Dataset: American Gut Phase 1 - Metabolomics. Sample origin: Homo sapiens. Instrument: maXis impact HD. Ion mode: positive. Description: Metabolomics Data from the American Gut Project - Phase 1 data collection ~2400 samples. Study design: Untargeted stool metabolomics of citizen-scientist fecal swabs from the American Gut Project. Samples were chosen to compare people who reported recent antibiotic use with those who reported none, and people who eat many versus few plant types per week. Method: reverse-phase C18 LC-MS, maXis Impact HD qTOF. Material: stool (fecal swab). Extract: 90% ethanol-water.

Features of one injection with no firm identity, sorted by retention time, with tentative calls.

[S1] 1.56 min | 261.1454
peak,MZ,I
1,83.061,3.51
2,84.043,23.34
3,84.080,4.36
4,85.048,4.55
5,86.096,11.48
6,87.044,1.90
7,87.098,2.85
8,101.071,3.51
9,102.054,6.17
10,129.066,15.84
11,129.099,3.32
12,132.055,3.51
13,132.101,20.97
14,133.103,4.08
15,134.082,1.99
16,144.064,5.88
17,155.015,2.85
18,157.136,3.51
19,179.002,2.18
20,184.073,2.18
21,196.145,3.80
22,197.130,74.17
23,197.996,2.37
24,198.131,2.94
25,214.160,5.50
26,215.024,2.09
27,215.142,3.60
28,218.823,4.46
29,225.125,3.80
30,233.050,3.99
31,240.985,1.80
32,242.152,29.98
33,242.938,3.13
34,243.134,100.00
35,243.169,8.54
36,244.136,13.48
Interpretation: [M+H]+ of C11H20N2O5; a weak lead is gamma-Glutamylleucine, CC(C)CC(NC(=O)CCC(N)C(=O)O)C(=O)O or something close to it. This scan alone may not settle the call.
Possible structures for C11H20N2O5 [M+H]+ (probability): gamma-Glutamylleucine, CC(C)CC(NC(=O)CCC(N)C(=O)O)C(=O)O, p=0.36; gamma-Glu-Ile, CCC(C)C(NC(=O)CCC(N)C(=O)O)C(=O)O, p=0.08; Glu-Leu, CC(C)CC(NC(=O)C(N)CCC(=O)O)C(=O)O, p=0.03; 2-[[(4S)-4-amino-4-carboxybutanoyl]amino]hexanoic acid, CCCCC(NC(=O)CCC(N)C(=O)O)C(=O)O, p=0.03; something else, p=0.50
Annotated peaks: m/z 84.043 C4H6NO+ (C7H15NO4 lost); m/z 84.080 C5H10N+ (C6H11NO5 lost); m/z 86.096 C5H12N+ (C6H9NO5 lost); m/z 102.054 C4H8NO2+ (C7H13NO3 lost); m/z 129.066 C5H9N2O2+ (C6H12O3 lost); m/z 132.101 C6H14NO2+ (C5H7NO3 lost); m/z 243.134 C11H19N2O4+ (H2O lost)

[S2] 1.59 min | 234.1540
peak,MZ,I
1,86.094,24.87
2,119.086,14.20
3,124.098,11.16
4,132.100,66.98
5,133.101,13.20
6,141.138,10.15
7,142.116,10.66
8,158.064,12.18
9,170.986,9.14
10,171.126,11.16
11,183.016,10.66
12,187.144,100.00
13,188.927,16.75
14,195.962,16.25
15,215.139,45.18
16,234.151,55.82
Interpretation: Unassigned.

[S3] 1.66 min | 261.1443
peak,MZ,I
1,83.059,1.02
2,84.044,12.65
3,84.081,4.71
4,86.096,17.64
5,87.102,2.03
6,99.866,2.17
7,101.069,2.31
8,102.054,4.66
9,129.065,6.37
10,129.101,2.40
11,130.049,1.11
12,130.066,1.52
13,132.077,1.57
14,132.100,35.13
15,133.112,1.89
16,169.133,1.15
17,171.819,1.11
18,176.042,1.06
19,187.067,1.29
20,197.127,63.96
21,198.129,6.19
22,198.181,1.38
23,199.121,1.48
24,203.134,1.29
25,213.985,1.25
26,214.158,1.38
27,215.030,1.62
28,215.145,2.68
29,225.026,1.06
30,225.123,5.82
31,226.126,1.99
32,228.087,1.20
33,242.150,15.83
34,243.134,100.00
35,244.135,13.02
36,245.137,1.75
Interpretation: [M+H]+ of C11H20N2O5; a weak lead is Glu-Leu, CC(C)CC(NC(=O)C(N)CCC(=O)O)C(=O)O or something close to it.
Possible structures for C11H20N2O5 [M+H]+ (probability): Glu-Leu, CC(C)CC(NC(=O)C(N)CCC(=O)O)C(=O)O, p=0.18; glutamylisoleucine, CCC(C)C(NC(=O)C(N)CCC(=O)O)C(=O)O, p=0.14; gamma-Glutamylleucine, CC(C)CC(NC(=O)CCC(N)C(=O)O)C(=O)O, p=0.05; something else, p=0.63
Annotated peaks: m/z 84.044 C4H6NO+ (C7H15NO4 lost); m/z 84.081 C5H10N+ (C6H11NO5 lost); m/z 86.096 C5H12N+ (C6H9NO5 lost); m/z 102.054 C4H8NO2+ (C7H13NO3 lost); m/z 129.065 C5H9N2O2+ (C6H12O3 lost); m/z 197.127 C10H17N2O2+ (CH2O2 + H2O lost); m/z 225.123 C11H17N2O3+ (2 H2O lost); m/z 243.134 C11H19N2O4+ (H2O lost)

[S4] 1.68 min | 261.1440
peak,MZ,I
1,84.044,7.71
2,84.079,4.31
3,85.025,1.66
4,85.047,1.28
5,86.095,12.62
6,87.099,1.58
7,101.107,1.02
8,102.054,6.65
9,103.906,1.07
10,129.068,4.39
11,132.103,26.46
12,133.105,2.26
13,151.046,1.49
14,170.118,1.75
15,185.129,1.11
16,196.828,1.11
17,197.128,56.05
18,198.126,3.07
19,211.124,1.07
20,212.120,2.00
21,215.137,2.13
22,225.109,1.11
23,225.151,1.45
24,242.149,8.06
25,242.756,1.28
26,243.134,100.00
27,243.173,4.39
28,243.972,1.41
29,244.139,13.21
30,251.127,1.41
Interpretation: [M+H]+ of C11H20N2O5; a weak lead is gamma-Glutamylleucine, CC(C)CC(NC(=O)CCC(N)C(=O)O)C(=O)O or something close to it. Likely class: Carboxylic acids and derivatives. This scan alone may not settle the call.
Possible structures for C11H20N2O5 [M+H]+ (probability): gamma-Glutamylleucine, CC(C)CC(NC(=O)CCC(N)C(=O)O)C(=O)O, p=0.37; gamma-Glu-Ile, CCC(C)C(NC(=O)CCC(N)C(=O)O)C(=O)O, p=0.16; 2-[[(4S)-4-amino-4-carboxybutanoyl]amino]hexanoic acid, CCCCC(NC(=O)CCC(N)C(=O)O)C(=O)O, p=0.07; Glu-Leu, CC(C)CC(NC(=O)C(N)CCC(=O)O)C(=O)O, p=0.04; something else, p=0.36
Annotated peaks: m/z 84.044 C4H6NO+ (C7H15NO4 lost); m/z 86.095 C5H12N+ (C6H9NO5 lost); m/z 102.054 C4H8NO2+ (C7H13NO3 lost); m/z 197.128 C10H17N2O2+ (CH2O2 + H2O lost); m/z 243.134 C11H19N2O4+ (H2O lost)

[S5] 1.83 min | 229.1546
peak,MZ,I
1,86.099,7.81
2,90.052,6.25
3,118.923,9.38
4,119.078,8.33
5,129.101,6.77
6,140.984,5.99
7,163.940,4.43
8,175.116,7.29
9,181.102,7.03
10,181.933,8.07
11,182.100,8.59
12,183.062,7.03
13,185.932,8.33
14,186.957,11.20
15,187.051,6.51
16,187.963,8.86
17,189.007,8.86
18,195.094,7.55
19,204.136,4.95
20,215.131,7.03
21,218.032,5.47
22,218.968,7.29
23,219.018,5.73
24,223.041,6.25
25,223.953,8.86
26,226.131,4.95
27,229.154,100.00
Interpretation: The ion is C11H21N2O3+. This scan alone may not settle the call.

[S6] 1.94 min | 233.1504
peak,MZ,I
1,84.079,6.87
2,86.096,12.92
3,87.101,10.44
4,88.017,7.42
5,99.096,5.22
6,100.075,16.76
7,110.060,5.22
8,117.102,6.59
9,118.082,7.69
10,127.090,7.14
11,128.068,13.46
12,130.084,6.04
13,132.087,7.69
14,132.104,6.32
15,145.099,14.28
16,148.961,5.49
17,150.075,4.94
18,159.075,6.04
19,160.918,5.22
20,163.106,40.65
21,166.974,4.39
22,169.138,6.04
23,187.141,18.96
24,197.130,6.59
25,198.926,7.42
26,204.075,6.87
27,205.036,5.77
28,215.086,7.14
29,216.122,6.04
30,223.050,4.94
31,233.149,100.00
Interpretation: Ion C10H21N2O4+, likely [M+H]+ of C10H20N2O4; structure open.

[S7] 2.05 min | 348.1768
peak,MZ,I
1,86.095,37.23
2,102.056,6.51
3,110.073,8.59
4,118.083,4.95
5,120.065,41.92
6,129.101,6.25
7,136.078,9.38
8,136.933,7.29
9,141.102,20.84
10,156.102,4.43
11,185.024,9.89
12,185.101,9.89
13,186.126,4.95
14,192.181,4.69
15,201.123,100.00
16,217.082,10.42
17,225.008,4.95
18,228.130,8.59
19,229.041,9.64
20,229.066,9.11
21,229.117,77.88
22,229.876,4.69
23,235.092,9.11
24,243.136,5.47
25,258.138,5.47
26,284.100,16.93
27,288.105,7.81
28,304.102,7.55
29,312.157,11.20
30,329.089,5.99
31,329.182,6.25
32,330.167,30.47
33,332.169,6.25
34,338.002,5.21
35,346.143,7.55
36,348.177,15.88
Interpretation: Ion C14H26N3O7+, likely [M+H]+ of C14H25N3O7; structure open.
Possible structures for C14H25N3O7 [M+H]+ (probability): Asp-Ile-Thr, CCC(C)C(NC(=O)C(N)CC(=O)O)C(=O)NC(C(=O)O)C(C)O, p=0.14; Ile-Asp-Thr, CCC(C)C(N)C(=O)NC(CC(=O)O)C(=O)NC(C(=O)O)C(C)O, p=0.12; Asp-Leu-Thr, CC(C)CC(NC(=O)C(N)CC(=O)O)C(=O)NC(C(=O)O)C(C)O, p=0.10; Leu-Asp-Thr, CC(C)CC(N)C(=O)NC(CC(=O)O)C(=O)NC(C(=O)O)C(C)O, p=0.10; something else, p=0.54
Annotated peaks: m/z 120.065 C4H10NO3+; m/z 129.101 C6H13N2O+; m/z 141.102 C7H13N2O+; m/z 156.102 C8H14NO2+ (C6H12N2O5 lost); m/z 201.123 C9H17N2O3+ (C5H9NO4 lost); m/z 217.082 C8H13N2O5+ (C6H13NO2 lost); m/z 229.117 C10H17N2O4+ (C4H9NO3 lost); m/z 235.092 C8H15N2O6+ (C6H11NO lost); m/z 284.100 C12H16N2O6+•; m/z 348.177 C14H26N3O7+ precursor

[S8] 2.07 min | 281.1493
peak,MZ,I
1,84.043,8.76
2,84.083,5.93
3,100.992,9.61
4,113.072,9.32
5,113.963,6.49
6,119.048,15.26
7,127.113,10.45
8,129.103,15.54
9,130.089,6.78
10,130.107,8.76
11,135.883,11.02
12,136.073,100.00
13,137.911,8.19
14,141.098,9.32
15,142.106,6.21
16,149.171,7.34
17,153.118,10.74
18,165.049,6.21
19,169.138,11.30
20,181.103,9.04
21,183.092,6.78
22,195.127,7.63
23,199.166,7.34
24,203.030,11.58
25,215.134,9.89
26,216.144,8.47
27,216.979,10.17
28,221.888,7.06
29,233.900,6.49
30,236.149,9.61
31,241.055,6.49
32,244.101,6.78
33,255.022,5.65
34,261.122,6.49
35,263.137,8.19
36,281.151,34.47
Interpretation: Ion C14H21N2O4+, likely [M+H]+ of C14H20N2O4; structure open.
Annotated peaks: m/z 119.048 C8H7O+ (C6H14N2O3 lost); m/z 183.092 C12H11N2+ (C2H10O4 lost); m/z 263.137 C14H19N2O3+ (H2O lost); m/z 281.151 C14H21N2O4+ precursor

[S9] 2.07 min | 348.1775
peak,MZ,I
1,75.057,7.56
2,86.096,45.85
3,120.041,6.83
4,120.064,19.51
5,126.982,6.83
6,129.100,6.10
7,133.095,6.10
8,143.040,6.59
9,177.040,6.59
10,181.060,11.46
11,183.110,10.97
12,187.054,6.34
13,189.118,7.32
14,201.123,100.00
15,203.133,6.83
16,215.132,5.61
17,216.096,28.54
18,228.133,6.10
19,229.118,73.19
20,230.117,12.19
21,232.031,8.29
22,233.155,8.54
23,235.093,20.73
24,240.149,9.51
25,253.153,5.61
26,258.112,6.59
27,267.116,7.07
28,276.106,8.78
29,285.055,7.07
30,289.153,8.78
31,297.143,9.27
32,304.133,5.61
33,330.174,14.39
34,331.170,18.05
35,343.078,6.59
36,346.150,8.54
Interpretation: Ion C14H26N3O7+, likely [M+H]+ of C14H25N3O7; structure open. This scan alone may not settle the call.
Possible structures for C14H25N3O7 [M+H]+ (probability): Asp-Ile-Thr, CCC(C)C(NC(=O)C(N)CC(=O)O)C(=O)NC(C(=O)O)C(C)O, p=0.11; Ile-Asp-Thr, CCC(C)C(N)C(=O)NC(CC(=O)O)C(=O)NC(C(=O)O)C(C)O, p=0.09; Asp-Leu-Thr, CC(C)CC(NC(=O)C(N)CC(=O)O)C(=O)NC(C(=O)O)C(C)O, p=0.08; Leu-Asp-Thr, CC(C)CC(N)C(=O)NC(CC(=O)O)C(=O)NC(C(=O)O)C(C)O, p=0.08; something else, p=0.64
Annotated peaks: m/z 86.096 C5H12N+; m/z 177.040 C6H9O6+ (C8H17N3O lost); m/z 181.060 C8H9N2O3+ (C6H17NO4 lost); m/z 187.054 C3H11N2O7+ (C11H15N lost); m/z 201.123 C9H17N2O3+ (C5H9NO4 lost); m/z 216.096 C8H14N3O4+ (C6H12O3 lost); m/z 228.133 C10H18N3O3+ (C4H8O4 lost); m/z 229.118 C10H17N2O4+ (C4H9NO3 lost); m/z 235.093 C8H15N2O6+ (C6H11NO lost); m/z 253.153 C13H21N2O3+ (CH5NO4 lost); m/z 276.106 C11H18NO7+ (C3H8N2 lost)

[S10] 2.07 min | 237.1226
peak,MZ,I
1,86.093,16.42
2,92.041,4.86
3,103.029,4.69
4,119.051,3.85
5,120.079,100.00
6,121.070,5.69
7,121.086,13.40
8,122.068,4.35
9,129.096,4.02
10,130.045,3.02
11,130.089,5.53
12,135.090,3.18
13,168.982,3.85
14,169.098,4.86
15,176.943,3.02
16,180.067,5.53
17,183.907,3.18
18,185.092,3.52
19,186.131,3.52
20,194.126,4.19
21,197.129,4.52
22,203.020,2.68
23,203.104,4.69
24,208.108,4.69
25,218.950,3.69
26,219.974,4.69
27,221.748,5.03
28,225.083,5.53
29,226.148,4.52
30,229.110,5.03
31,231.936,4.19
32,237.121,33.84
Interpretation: Ion C12H17N2O3+, likely [M+H]+ of C12H16N2O3; structure open.

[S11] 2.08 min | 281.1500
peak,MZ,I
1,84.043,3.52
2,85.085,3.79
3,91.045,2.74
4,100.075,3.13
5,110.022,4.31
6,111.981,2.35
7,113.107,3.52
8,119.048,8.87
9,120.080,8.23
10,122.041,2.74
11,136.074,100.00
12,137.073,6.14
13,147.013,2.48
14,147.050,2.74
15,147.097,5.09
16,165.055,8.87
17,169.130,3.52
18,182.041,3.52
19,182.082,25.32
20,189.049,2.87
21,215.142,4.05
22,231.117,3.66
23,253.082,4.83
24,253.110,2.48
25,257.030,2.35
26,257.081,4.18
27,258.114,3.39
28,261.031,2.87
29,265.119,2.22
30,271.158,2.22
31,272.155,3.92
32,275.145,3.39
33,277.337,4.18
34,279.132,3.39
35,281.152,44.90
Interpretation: The ion is C14H21N2O4+. This scan alone may not settle the call.

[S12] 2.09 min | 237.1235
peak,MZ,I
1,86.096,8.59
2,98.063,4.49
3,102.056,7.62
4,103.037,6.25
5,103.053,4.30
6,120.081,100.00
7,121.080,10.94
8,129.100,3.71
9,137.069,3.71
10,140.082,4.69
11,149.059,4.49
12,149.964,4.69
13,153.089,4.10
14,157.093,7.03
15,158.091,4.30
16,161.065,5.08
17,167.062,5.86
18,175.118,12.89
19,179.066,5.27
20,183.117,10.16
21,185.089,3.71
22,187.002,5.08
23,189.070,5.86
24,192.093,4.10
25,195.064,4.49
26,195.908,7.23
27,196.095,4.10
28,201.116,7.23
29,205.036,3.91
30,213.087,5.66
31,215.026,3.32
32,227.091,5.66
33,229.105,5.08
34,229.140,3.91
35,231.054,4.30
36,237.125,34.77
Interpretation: Ion C12H17N2O3+, likely [M+H]+ of C12H16N2O3; structure open.
Annotated peaks: m/z 86.096 C5H12N+ (C7H5NO3 lost); m/z 103.053 C8H7+ (C4H10N2O3 lost); m/z 120.081 C8H10N+ (C4H7NO3 lost); m/z 149.059 C9H9O2+ (C3H8N2O lost); m/z 237.125 C12H17N2O3+ precursor

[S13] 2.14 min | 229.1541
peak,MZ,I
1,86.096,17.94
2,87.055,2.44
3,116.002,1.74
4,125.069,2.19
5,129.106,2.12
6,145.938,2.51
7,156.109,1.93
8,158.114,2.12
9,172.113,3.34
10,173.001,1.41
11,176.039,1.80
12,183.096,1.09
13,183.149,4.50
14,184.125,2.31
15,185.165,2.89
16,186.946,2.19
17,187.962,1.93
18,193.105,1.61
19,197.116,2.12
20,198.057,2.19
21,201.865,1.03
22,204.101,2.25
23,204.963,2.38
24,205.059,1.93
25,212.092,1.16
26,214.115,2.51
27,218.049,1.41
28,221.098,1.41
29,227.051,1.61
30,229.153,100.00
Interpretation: Ion C11H21N2O3+, likely [M+H]+ of C11H20N2O3; structure open.

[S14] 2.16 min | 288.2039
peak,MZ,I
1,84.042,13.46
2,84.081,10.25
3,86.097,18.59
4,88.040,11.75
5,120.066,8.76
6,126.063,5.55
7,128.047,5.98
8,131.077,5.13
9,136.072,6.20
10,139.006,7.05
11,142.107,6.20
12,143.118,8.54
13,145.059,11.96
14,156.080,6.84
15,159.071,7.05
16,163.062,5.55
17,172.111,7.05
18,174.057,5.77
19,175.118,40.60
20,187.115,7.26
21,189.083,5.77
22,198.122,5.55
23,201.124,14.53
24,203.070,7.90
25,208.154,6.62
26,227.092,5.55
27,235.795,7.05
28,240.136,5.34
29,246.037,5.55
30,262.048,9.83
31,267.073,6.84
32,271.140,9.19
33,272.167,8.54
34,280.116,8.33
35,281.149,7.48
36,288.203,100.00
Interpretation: Small ions: 143.118 C7H15N2O+, 88.040 C3H6NO2+, 86.097 C5H12N+, 84.081 C5H10N+.

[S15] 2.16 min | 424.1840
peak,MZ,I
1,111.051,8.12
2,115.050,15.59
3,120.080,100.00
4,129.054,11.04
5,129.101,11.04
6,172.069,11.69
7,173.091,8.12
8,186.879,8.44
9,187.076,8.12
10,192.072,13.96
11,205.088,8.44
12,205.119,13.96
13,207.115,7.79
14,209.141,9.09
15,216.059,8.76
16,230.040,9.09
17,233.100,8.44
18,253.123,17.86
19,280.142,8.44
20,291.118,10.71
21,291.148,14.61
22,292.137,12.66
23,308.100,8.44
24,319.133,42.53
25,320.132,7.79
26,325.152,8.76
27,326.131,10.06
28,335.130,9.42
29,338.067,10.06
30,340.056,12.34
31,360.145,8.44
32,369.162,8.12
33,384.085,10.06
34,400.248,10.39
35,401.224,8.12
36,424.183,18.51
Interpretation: Small ions: 173.091 C7H13N2O3+, 120.080 C8H10N+.

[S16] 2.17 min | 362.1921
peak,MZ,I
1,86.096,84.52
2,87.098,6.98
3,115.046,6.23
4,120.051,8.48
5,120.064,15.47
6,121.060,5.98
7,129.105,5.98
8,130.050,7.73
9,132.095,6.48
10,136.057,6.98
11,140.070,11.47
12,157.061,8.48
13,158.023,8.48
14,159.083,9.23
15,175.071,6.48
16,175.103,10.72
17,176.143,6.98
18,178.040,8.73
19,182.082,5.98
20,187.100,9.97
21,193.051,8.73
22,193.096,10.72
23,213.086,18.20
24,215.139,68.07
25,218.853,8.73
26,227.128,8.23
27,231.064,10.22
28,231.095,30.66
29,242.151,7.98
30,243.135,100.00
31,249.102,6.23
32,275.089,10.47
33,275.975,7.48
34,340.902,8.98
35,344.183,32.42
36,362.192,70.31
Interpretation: Best ion formula, uncertain: C15H28N3O7+.
Possible structures for C15H27N3O7 [M+H]+ (probability): Leu-Glu-Thr, CC(C)CC(N)C(=O)NC(CCC(=O)O)C(=O)NC(C(=O)O)C(C)O, p=0.19; Ile-Glu-Thr, CCC(C)C(N)C(=O)NC(CCC(=O)O)C(=O)NC(C(=O)O)C(C)O, p=0.11; something else, p=0.70
Annotated peaks: m/z 86.096 C5H12N+; m/z 121.060 C3H9N2O3+; m/z 130.050 C5H8NO3+; m/z 140.070 C7H10NO2+; m/z 175.071 C6H11N2O4+ (C9H17NO3 lost); m/z 176.143 C12H18N+ (C3H10N2O7 lost); m/z 182.082 C9H12NO3+ (C6H16N2O4 lost); m/z 193.096 C10H13N2O2+ (C5H15NO5 lost); m/z 213.086 C9H13N2O4+ (C6H15NO3 lost); m/z 215.139 C10H19N2O3+ (C5H9NO4 lost); m/z 227.128 C12H19O4+ (C3H9N3O3 lost); m/z 243.135 C14H17N3O+•; m/z 362.192 C15H28N3O7+ precursor
